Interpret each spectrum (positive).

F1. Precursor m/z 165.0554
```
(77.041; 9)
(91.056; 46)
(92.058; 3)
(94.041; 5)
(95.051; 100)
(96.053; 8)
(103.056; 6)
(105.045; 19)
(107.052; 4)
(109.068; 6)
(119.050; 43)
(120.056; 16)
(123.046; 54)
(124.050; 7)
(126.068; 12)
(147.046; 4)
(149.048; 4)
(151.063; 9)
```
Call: Best ion formula, uncertain: C9H9O3+. This ion alone may not settle the call. Much of the strong signal is not assigned to this ion. Observed at 19 s.

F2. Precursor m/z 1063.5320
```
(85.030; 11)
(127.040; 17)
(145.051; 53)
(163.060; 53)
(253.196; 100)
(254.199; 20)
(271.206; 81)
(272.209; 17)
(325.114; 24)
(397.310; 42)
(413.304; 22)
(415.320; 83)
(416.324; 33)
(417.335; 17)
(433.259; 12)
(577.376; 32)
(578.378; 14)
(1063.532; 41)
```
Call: Assigned ions: 271.206 C19H27O+, 253.196 C19H25+, 163.060 C6H11O5+, 145.051 C6H9O4+. [M+H-H2O]+ of C51H84O24; a weak lead is CC(CCC1(O)OC2CC3C4CC=C5CC(OC6OC(CO)C(OC7OC(CO)C(O)C(O)C7OC7OC(CO)C(O)C(O)C7O)C(O)C6O)CCC5(C)C4CCC3(C)C2C1C)COC1OC(CO)C(O)C(O)C1O or something close to it. Class: Steroids and steroid derivatives. Observed at 268 s.

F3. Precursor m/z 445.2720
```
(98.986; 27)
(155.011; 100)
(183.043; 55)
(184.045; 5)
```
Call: Best ion formula, uncertain: C23H42O6P+. This ion alone may not settle the call. Observed at 443 s.

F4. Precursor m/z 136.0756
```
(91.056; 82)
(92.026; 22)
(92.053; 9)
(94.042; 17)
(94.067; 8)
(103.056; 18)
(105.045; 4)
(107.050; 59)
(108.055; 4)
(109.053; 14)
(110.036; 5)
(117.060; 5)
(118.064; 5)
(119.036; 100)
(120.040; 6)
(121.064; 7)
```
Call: Ion formula C8H10NO+; adduct and structure open. Possibly formed in the source. Observed at 20 s.

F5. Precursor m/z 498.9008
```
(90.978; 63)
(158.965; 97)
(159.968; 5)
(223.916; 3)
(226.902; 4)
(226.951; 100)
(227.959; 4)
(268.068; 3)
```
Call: Probably not a sample metabolite as such: salt cluster ion, C7H3O10F6Na6+. Observed at 790 s.

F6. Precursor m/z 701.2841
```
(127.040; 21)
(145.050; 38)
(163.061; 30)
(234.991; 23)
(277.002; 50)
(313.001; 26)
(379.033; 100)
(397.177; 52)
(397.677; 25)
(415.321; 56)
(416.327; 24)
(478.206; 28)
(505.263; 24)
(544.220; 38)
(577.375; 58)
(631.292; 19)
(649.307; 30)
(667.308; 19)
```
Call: Best ion formula, uncertain: C35H42N4NaO10+. This scan alone may not settle the call. Observed at 263 s.
Candidates for C35H42N4O10 [M+Na]+, with the chance of each: Hv-NCC-1, COC(=O)C1C(=O)c2c([nH]c(Cc3[nH]c(C=O)c(C)c3CCO)c2C)C1c1[nH]c(CC2NC(=O)C(C(O)CO)=C2C)c(C)c1CCC(=O)O (0.38); other (0.62)

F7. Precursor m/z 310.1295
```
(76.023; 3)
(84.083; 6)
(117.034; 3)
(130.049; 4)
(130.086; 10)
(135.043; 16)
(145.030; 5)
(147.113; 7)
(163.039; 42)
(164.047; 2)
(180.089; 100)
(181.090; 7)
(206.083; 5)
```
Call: Ion formula C15H20NO6+; adduct and structure open. This scan alone may not settle the call. Much of the strong signal is not assigned to this ion. Observed at 34 s.

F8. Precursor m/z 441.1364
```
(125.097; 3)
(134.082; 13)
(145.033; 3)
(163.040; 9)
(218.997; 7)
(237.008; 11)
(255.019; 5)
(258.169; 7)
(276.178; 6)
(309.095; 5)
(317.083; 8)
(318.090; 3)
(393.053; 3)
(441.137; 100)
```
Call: Ion formula C18H26NaO11+; adduct and structure open. This scan alone may not settle the call. Observed at 178 s.

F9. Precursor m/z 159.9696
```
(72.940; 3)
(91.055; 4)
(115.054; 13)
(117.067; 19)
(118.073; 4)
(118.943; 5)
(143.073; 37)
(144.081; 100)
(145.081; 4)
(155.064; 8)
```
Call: Not annotated. Observed at 70 s.

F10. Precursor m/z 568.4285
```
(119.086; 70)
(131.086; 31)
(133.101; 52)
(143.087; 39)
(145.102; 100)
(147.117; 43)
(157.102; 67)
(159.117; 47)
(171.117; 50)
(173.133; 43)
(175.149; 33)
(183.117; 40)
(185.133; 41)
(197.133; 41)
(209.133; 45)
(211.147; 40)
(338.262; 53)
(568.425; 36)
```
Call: Low-mass fragments fit 157.102 C12H13+, 145.102 C11H13+, 119.086 C9H11+. Observed at 579 s.

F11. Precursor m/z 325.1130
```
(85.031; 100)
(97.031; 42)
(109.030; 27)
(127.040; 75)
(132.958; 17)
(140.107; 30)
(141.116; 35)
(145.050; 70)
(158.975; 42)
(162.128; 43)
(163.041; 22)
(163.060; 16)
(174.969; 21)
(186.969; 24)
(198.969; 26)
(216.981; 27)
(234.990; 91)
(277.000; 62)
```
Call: Peaks explained: 163.041 C9H7O3+, 145.050 C6H9O4+, 127.040 C6H7O3+. Ion formula C12H21O10+; adduct and structure open. Much of the strong signal is not assigned to this ion. Observed at 248 s.

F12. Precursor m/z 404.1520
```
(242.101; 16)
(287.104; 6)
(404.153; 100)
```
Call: Best ion formula, uncertain: C15H27NNaO10+. Observed at 39 s.
Candidates for C15H27NO10 [M+Na]+, with the chance of each: CC(C)(COC1OC(CO)C(O)C(O)C1O)C(O)C(=O)NCCC(=O)O (0.10); other (0.90)

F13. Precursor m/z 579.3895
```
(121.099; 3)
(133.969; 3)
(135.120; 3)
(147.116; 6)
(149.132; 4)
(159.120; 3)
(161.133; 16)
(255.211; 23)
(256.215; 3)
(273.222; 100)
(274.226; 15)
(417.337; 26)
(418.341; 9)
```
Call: Likely Timosaponin a1, CC1CCC2(OC1)OC1CC3C4CCC5CC(OC6OC(CO)C(O)C(O)C6O)CCC5(C)C4CCC3(C)C1C2C or a close isomer (C33H54O8, [M+H]+). Observed at 306 s.
Candidates, with the chance of each: Timosaponin a1, CC1CCC2(OC1)OC1CC3C4CCC5CC(OC6OC(CO)C(O)C(O)C6O)CCC5(C)C4CCC3(C)C1C2C as [M+H]+ (0.48); Asparagoside B, CC(CCC1(O)OC2CC3C4CCC5CC(O)CCC5(C)C4CCC3(C)C2C1C)COC1OC(CO)C(O)C(O)C1O as [M+H-H2O]+ (0.05); CC1CCC2(OC1)OC1CC3C4CCC5CC(OC(O)C(O)=C(O)C(O)CCO)CCC5(C)C4CCC3(C)C1C2C as [M+H]+ (0.03); other (0.44)

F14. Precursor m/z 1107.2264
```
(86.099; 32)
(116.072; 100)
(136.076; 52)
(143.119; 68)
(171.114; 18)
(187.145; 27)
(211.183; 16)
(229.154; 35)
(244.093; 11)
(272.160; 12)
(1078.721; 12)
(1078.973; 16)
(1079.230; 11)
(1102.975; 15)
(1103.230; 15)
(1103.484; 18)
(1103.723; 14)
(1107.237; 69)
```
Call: Low-mass fragments fit 143.119 C7H15N2O+, 116.072 C5H10NO2+. Observed at 316 s.

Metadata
Source given for the study: food metagenome
MS platform: maXis
Material: tomato
Extract: ethanol
Method: C18 reversed-phase UHPLC, maXis Impact, positive mode
Project: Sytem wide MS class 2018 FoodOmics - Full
